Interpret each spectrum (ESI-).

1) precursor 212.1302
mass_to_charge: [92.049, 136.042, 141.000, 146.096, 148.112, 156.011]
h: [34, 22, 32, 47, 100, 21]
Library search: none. Candidate ion formulas, none certain: C11H18NO3- (60% of fragment height). The first would be C11H19NO3 as [M-H]-. The spectrum may be mixed. RT 303 s. Collision energy 30.

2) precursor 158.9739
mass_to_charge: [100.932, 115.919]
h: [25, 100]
Reads as inorganic or metal-containing ion. Estimated probability 0.80. RT 304 s. Collision energy 30.

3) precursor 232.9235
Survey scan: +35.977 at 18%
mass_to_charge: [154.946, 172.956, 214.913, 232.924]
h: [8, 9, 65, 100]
Reads as inorganic or metal-containing ion. Estimated probability 0.80. RT 304 s. Collision energy 30.

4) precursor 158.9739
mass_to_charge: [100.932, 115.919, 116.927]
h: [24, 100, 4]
Reads as inorganic or metal-containing ion. Estimated probability 0.80. RT 306 s. Collision energy 30.

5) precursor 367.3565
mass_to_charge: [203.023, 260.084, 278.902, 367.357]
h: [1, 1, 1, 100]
Ion formula probably C24H47O2-. A better scan would help confirm this. The spectrum may be mixed. RT 307 s. Collision energy 30.

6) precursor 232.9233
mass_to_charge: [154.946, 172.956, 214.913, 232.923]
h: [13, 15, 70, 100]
Reads as inorganic or metal-containing ion. Estimated probability 0.80. RT 307 s. Collision energy 30.

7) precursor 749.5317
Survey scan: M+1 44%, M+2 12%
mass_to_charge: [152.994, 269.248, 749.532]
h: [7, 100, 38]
Ion formula C40H78O10P-; adduct and structure open. A better scan would help confirm this. RT 307 s. Collision energy 30.

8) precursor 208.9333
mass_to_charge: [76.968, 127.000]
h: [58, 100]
Reads as inorganic or metal-containing ion. A better scan would help confirm this. Estimated probability 0.76. RT 309 s. Collision energy 30.

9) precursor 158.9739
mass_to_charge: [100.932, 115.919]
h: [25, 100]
Reads as inorganic or metal-containing ion. Estimated probability 0.80. RT 309 s. Collision energy 30.

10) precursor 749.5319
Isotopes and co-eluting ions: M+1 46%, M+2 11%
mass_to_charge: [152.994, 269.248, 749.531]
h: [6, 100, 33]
Ion formula C40H78O10P-; adduct and structure open. A better scan would help confirm this. RT 310 s. Collision energy 30.

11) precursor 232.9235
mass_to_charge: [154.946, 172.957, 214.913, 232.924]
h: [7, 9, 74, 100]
Reads as inorganic or metal-containing ion. Estimated probability 0.80. RT 310 s. Collision energy 30.

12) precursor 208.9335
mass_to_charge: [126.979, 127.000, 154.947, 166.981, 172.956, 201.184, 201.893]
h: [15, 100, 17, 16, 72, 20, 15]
Reads as inorganic or metal-containing ion. A better scan would help confirm this. Estimated probability 0.75. RT 311 s. Collision energy 30.

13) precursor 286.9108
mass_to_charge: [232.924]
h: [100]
Reads as inorganic or metal-containing ion. A better scan would help confirm this. Estimated probability 0.75. RT 311 s. Collision energy 30.

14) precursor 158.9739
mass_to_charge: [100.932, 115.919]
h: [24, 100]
Reads as inorganic or metal-containing ion. Estimated probability 0.80. RT 311 s. Collision energy 30.

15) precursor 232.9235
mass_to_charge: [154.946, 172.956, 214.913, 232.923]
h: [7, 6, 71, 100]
Reads as inorganic or metal-containing ion. Estimated probability 0.80. RT 312 s. Collision energy 30.

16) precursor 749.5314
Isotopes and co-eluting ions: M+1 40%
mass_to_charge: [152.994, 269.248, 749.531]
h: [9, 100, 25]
Ion formula C40H78O10P-; adduct and structure open. A better scan would help confirm this. RT 312 s. Collision energy 30.

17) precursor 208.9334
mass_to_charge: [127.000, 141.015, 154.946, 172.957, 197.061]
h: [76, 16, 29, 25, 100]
Reads as inorganic or metal-containing ion. A better scan would help confirm this. Estimated probability 0.76. RT 313 s. Collision energy 30.

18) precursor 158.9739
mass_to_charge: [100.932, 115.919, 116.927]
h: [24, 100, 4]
Reads as inorganic or metal-containing ion. Estimated probability 0.80. RT 314 s. Collision energy 30.

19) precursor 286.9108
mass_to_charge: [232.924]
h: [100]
Reads as metal adduct ion. Estimated probability 0.62. RT 314 s. Collision energy 30.

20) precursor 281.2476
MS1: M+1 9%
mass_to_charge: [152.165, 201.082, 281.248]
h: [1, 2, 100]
Ion formula probably C18H33O2-. A better scan would help confirm this. RT 314 s. Collision energy 30.

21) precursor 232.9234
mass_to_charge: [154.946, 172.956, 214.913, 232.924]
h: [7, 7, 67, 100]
Reads as inorganic or metal-containing ion. Estimated probability 0.80. RT 315 s. Collision energy 30.

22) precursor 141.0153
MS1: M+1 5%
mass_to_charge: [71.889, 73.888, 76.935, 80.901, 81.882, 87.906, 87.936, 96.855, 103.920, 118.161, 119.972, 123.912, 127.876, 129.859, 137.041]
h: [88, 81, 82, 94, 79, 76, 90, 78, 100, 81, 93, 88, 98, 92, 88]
Reads as inorganic or metal-containing ion. Estimated probability 0.65. RT 315 s. Collision energy 30.

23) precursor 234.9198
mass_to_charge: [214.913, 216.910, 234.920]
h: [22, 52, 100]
Reads as inorganic or metal-containing ion. A better scan would help confirm this. Estimated probability 0.78. RT 315 s. Collision energy 30.

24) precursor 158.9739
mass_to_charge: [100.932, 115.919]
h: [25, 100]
Reads as inorganic or metal-containing ion. Estimated probability 0.80. RT 316 s. Collision energy 30.

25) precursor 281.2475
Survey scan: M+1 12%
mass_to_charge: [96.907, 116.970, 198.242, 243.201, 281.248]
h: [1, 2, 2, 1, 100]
Ion formula probably C18H33O2-. A better scan would help confirm this. RT 316 s. Collision energy 30.

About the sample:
Species: Homo sapiens
Instrument: Thermo Q Exactive Plus Orbitrap
Study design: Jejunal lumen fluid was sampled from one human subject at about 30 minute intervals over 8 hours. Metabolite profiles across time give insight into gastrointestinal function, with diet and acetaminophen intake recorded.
Run details: method: CSH, negative mode; material: jejunum lumen supernatant; time: time point 19; factor: Time point 19
Project: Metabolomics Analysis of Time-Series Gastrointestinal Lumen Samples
